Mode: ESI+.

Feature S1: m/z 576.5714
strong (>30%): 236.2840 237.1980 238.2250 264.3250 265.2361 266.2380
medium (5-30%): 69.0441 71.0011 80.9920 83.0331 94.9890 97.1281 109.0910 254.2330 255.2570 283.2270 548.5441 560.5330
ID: Ion formula probably C38H74NO2+. This scan alone may not settle the call. Some main peaks are unassigned, so the spectrum may be mixed. It comes off at 1861 s.

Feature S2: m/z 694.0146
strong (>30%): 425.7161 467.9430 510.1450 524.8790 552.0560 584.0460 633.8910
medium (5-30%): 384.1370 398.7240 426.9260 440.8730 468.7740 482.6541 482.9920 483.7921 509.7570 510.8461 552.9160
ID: Likely inorganic or metal-containing ion. (p = 0.65). It comes off at 1865 s.

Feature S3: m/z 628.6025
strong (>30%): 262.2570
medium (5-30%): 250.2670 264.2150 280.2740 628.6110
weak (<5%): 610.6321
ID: Ion formula probably C42H78NO2+. This ion alone may not settle the call. Some main peaks are unassigned, so the spectrum may be mixed. It comes off at 1856 s.

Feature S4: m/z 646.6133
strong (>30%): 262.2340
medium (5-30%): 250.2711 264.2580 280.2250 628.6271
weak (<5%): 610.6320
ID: Ion formula probably C42H80NO3+. This scan alone may not settle the call. Some main peaks are unassigned, so the spectrum may be mixed. It comes off at 1856 s.

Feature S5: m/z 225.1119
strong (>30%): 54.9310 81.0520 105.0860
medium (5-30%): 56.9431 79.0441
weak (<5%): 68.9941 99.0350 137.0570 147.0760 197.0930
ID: Ion formula C12H17O4+; adduct and structure open. This scan alone may not settle the call. Some main peaks are unassigned, so the spectrum may be mixed. It comes off at 1863 s.

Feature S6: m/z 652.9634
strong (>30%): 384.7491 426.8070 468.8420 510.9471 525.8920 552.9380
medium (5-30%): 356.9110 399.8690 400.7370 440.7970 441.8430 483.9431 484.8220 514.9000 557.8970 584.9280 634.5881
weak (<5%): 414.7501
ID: Likely inorganic or metal-containing ion. (p = 0.65). It comes off at 1865 s.

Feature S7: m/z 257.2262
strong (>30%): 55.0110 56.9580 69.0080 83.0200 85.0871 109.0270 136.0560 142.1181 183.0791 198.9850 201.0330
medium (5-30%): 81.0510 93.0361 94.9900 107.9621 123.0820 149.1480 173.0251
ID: No formula scored well. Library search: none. It comes off at 1858 s.

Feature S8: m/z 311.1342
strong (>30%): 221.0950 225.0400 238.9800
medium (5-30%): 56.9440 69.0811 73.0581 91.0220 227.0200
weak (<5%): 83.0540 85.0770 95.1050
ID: Likely siloxane background ion. This scan alone may not settle the call. (p = 0.93). It comes off at 1860 s.

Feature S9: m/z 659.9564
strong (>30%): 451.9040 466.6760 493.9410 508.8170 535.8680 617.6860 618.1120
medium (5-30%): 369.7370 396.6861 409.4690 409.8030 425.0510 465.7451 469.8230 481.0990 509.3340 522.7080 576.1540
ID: Likely inorganic or metal-containing ion. (p = 0.65). It comes off at 1861 s.

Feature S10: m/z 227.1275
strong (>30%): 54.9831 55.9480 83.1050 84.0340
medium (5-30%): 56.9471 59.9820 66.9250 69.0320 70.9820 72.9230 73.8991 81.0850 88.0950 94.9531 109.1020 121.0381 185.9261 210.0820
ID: Ion formula C12H19O4+; adduct and structure open. This scan alone may not settle the call. Some main peaks are unassigned, so the spectrum may be mixed. It comes off at 1862 s.

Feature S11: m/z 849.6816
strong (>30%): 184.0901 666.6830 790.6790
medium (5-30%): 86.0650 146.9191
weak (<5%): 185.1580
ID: Ion formula C48H95N2NaO6P+; adduct and structure open. This scan alone may not settle the call. It comes off at 1864 s.

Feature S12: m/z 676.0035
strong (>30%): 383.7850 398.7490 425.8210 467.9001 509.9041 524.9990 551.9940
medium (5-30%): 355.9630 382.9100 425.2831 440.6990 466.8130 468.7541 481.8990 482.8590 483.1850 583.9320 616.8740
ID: Likely inorganic or metal-containing ion. (p = 0.65). It comes off at 1861 s.

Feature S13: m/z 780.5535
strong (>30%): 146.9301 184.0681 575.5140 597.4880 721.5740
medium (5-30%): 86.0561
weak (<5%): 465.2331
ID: Ion C44H79NO8P+, likely [M+H]+ of C44H78NO8P; structure open. Some main peaks are unassigned, so the spectrum may be mixed. It comes off at 1864 s.

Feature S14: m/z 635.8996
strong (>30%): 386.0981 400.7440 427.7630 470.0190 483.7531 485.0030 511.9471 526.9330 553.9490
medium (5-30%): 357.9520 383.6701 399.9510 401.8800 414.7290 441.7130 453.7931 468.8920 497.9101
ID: Likely inorganic or metal-containing ion. (p = 0.65). It comes off at 1862 s.

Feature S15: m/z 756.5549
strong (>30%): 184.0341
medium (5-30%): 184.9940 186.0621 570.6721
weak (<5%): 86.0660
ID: Ion formula probably C42H79NO8P+. This scan alone may not settle the call. It comes off at 1864 s.

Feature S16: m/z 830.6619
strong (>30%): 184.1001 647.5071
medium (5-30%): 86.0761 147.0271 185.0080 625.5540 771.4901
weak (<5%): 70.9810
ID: Ion formula probably C47H93NO8P+. This scan alone may not settle the call. It comes off at 1856 s.

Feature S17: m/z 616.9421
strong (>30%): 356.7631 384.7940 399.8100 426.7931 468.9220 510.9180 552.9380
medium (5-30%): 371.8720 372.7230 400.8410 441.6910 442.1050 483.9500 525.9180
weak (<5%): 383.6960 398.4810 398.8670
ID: Likely inorganic or metal-containing ion. (p = 0.65). It comes off at 1862 s.

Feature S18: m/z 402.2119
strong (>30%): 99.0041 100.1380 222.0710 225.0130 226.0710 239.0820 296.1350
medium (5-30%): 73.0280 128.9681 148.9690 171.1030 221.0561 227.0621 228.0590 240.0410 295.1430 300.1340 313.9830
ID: Likely siloxane background ion. This scan alone may not settle the call. (p = 0.93). It comes off at 1863 s.

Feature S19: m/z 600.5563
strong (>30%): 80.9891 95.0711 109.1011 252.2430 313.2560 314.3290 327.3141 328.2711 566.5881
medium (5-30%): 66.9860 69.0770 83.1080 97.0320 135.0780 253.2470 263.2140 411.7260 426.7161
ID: Ion formula probably C36H74NO5+. Some main peaks are unassigned, so the spectrum may be mixed. It comes off at 1863 s.

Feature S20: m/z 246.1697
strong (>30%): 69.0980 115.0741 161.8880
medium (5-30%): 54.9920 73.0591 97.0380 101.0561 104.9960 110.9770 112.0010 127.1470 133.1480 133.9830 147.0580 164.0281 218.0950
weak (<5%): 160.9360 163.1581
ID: Ion formula probably C12H24NO4+. It comes off at 1864 s.

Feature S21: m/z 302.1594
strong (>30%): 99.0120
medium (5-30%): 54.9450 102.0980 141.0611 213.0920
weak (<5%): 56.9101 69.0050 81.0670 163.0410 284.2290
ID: Ion formula C14H24NO6+; adduct and structure open. This scan alone may not settle the call. Some main peaks are unassigned, so the spectrum may be mixed. It comes off at 1862 s.

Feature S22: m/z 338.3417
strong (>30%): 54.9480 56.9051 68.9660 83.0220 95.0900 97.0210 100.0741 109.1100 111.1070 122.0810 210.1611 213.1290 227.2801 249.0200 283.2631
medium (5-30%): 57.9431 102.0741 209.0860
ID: No formula scored well. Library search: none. It comes off at 1858 s.

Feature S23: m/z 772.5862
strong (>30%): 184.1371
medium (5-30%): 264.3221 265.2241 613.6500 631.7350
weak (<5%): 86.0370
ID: Ion formula probably C43H83NO8P+. This scan alone may not settle the call. (p = 0.73). It comes off at 1856 s.

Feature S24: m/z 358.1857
strong (>30%): 99.0080 [C4H3O3+] 100.0830
medium (5-30%): 54.9511 270.0700 341.1641
weak (<5%): 56.9060 70.9970 80.9951 83.0121 84.9810 91.0890 97.0900 226.0781
ID: Ion formula probably C17H28NO7+. (p = 0.79). It comes off at 1862 s.

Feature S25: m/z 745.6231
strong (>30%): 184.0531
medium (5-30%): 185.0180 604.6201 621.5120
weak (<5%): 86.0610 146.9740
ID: Ion formula probably C42H86N2O6P+. This scan alone may not settle the call. It comes off at 1860 s.

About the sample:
Source: Homo sapiens
Mass spectrometer: Orbitrap Eclipse
Preparation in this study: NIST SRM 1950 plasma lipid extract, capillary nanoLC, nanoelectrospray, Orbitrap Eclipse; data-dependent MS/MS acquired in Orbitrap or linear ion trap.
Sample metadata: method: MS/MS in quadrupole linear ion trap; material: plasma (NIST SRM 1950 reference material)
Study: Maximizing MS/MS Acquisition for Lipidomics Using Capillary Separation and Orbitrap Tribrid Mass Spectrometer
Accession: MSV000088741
